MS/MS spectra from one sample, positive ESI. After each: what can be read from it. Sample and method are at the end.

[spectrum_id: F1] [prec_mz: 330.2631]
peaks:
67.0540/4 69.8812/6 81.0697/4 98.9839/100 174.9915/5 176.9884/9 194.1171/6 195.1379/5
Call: Ion formula probably C18H36NO4+. The call may need more than this one scan. Some main peaks are unassigned, so the spectrum may be mixed.

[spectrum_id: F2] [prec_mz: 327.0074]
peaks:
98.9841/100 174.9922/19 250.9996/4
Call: Ion formula probably C9H19Cl3O4P+.
Structure candidates for C9H18Cl3O4P [M+H]+, most likely first: Tris(2-chloropropyl) phosphate, CC(Cl)COP(=O)(OCC(C)Cl)OCC(C)Cl, p=0.39; Tris(1-chloro-2-propyl)phosphate, CC(CCl)OP(=O)(OC(C)CCl)OC(C)CCl, p=0.17; bis(1-chloropropan-2-yl) 2-chloropropyl phosphate, CC(Cl)COP(=O)(OC(C)CCl)OC(C)CCl, p=0.06; 1-chloropropan-2-yl bis(2-chloropropyl) phosphate, CC(Cl)COP(=O)(OCC(C)Cl)OC(C)CCl, p=0.04; Tris(3-chloropropyl) phosphate, O=P(OCCCCl)(OCCCCl)OCCCCl, p=0.04; other, p=0.30

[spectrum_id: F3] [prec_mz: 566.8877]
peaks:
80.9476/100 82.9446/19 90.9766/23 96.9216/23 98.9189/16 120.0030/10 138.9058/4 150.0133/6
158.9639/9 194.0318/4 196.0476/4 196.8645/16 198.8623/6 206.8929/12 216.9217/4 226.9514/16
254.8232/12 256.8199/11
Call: Likely inorganic or metal-containing ion.

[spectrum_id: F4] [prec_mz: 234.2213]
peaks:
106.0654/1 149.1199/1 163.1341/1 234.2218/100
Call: Likely formula C16H27N ([M+H]+, ion C16H28N+).
Peak formulas, by exact mass: 106.0654 = C7H8N+; 149.1199 = C10H15N+•; 234.2218 = precursor
Structure candidates, most likely first: 1-butyl-3,5-diethyl-2-propylpyridin-1-ium, CCCC[n+]1cc(CC)cc(CC)c1CCC as [M]+, p=0.06; 4-decylaniline, CCCCCCCCCCc1ccc(N)cc1 as [M+H]+, p=0.04; other, p=0.90

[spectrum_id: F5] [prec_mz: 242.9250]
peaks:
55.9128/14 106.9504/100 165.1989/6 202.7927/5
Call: Likely inorganic or metal-containing ion.

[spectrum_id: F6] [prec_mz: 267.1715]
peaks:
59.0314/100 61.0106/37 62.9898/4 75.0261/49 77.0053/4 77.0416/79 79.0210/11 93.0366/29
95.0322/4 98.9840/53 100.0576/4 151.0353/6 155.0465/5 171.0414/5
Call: Ion formula probably C12H28O4P+. Some main peaks are unassigned, so the spectrum may be mixed.

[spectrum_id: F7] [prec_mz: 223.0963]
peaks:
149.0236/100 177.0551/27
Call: [M+H]+ of C12H14O4; best candidate, uncertain: Diethyl phthalate, CCOC(=O)c1ccccc1C(=O)OCC.
Peak formulas, by exact mass: 149.0236 = C8H5O3+ (loss of C4H10O); 177.0551 = C10H9O3+ (loss of C2H6O)
Structure candidates for C12H14O4 [M+H]+, most likely first: Diethyl phthalate, CCOC(=O)c1ccccc1C(=O)OCC, p=0.69; other, p=0.31

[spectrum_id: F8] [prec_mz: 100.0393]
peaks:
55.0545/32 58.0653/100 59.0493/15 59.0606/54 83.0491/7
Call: Ion formula probably C4H6NO2+. Some main peaks are unassigned, so the spectrum may be mixed.

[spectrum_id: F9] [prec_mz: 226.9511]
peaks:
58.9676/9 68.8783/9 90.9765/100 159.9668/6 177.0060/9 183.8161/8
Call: Likely inorganic or metal-containing ion.

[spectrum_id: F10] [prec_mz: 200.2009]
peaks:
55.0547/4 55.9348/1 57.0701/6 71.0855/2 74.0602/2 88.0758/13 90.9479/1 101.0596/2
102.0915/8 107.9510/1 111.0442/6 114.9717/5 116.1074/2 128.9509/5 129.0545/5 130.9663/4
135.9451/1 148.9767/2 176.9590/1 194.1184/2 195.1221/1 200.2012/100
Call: Likely formula C12H25NO ([M+H]+, ion C12H26NO+).
Peak formulas, by exact mass: 55.0547 = C4H7+; 57.0701 = C4H9+; 71.0855 = C5H11+; 74.0602 = C3H8NO+; 88.0758 = C4H10NO+; 102.0915 = C5H12NO+ (loss of C7H14); 116.1074 = C6H14NO+ (loss of C6H12); 200.2012 = precursor
Structure candidates for C12H25NO [M+H]+, most likely first: Dodecanamide, CCCCCCCCCCCC(N)=O, p=0.32; other, p=0.68

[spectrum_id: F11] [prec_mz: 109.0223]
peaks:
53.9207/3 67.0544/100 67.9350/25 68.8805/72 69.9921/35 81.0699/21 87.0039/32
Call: No formula scored well. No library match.

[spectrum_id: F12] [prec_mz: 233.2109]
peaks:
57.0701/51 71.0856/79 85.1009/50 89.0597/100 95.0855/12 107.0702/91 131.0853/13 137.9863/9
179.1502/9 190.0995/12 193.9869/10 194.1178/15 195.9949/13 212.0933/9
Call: [M+H]+ of C13H28O3; best candidate, uncertain: 2-(2-nonoxyethoxy)ethanol, CCCCCCCCCOCCOCCO. Likely class: Organooxygen compounds.
Peak formulas, by exact mass: 57.0701 = C4H9+; 71.0856 = C5H11+; 85.1009 = C6H13+; 95.0855 = C7H11+; 107.0702 = C4H11O3+
Structure candidates for C13H28O3 [M+H]+, most likely first: 2-(2-nonoxyethoxy)ethanol, CCCCCCCCCOCCOCCO, p=0.55; 2-[2-(7-methyloctoxy)ethoxy]ethanol, CC(C)CCCCCCOCCOCCO, p=0.04; other, p=0.41

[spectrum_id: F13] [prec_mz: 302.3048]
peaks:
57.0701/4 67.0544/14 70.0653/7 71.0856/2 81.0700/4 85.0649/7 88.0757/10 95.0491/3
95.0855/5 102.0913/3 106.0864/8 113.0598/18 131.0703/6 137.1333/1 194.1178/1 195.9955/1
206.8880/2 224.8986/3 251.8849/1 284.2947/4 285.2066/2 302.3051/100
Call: The ion is C18H40NO2+.
Peak formulas, by exact mass: 57.0701 = C4H9+; 67.0544 = C5H7+; 71.0856 = C5H11+; 81.0700 = C6H9+; 85.0649 = C5H9O+; 95.0855 = C7H11+; 137.1333 = C10H17+; 284.2947 = C18H38NO+ (loss of H2O); 302.3051 = precursor

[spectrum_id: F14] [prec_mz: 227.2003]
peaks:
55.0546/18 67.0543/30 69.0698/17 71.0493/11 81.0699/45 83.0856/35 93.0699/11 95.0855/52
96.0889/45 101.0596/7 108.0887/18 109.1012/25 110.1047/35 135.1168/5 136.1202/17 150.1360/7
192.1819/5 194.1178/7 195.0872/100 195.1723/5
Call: Ion formula probably C14H27O2+.
Peak formulas, by exact mass: 55.0546 = C4H7+; 67.0543 = C5H7+; 69.0698 = C5H9+; 71.0493 = C4H7O+; 81.0699 = C6H9+; 83.0856 = C6H11+; 93.0699 = C7H9+; 95.0855 = C7H11+; 101.0596 = C5H9O2+; 109.1012 = C8H13+

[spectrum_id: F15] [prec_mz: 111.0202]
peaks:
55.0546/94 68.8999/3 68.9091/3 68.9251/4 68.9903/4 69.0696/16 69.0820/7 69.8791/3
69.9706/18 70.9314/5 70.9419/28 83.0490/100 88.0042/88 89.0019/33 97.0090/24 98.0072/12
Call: No formula scored well. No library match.

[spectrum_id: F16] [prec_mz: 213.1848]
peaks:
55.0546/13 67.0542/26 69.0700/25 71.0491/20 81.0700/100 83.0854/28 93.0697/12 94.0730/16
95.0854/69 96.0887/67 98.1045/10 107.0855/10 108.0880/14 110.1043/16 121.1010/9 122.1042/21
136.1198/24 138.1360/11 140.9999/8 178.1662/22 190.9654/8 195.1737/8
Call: Likely formula C13H24O2 ([M+H]+, ion C13H25O2+).
Peak formulas, by exact mass: 55.0546 = C4H7+; 67.0542 = C5H7+; 69.0700 = C5H9+; 71.0491 = C4H7O+; 81.0700 = C6H9+; 83.0854 = C6H11+; 93.0697 = C7H9+; 95.0854 = C7H11+; 107.0855 = C8H11+; 195.1737 = C13H23O+ (loss of H2O)

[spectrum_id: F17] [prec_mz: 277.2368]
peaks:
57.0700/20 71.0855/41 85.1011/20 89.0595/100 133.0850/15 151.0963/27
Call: [M+H]+ of C15H32O4; best candidate, uncertain: 2-[2-(2-nonoxyethoxy)ethoxy]ethanol, CCCCCCCCCOCCOCCOCCO. Likely class: Organooxygen compounds.
Peak formulas, by exact mass: 57.0700 = C4H9+; 71.0855 = C5H11+; 85.1011 = C6H13+; 151.0963 = C6H15O4+
Structure candidates for C15H32O4 [M+H]+, most likely first: 2-[2-(2-nonoxyethoxy)ethoxy]ethanol, CCCCCCCCCOCCOCCOCCO, p=0.64; other, p=0.36

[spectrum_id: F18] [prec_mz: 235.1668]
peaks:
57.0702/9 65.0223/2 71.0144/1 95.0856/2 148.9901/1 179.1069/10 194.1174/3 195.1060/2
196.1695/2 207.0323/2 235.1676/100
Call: Small ions: 95.0856 C7H11+, 57.0702 C4H9+. No formula scored well. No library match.

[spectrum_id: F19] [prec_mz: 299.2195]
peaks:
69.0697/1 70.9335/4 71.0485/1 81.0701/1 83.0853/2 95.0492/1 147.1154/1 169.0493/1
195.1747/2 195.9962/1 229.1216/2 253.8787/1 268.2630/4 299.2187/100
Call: Small ions: 95.0492 C6H7O+, 83.0853 C6H11+, 81.0701 C6H9+, 69.0697 C5H9+. No formula scored well. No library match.

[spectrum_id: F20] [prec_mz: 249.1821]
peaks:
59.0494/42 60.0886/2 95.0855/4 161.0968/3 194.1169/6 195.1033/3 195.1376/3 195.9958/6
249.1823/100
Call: Small ions: 95.0855 C7H11+, 59.0494 C3H7O+. No formula scored well. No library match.

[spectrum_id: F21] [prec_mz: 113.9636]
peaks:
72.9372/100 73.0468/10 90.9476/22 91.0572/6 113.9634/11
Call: Likely inorganic or metal-containing ion.

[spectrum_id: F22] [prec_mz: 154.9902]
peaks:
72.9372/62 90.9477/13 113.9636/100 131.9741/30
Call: Likely inorganic or metal-containing ion.
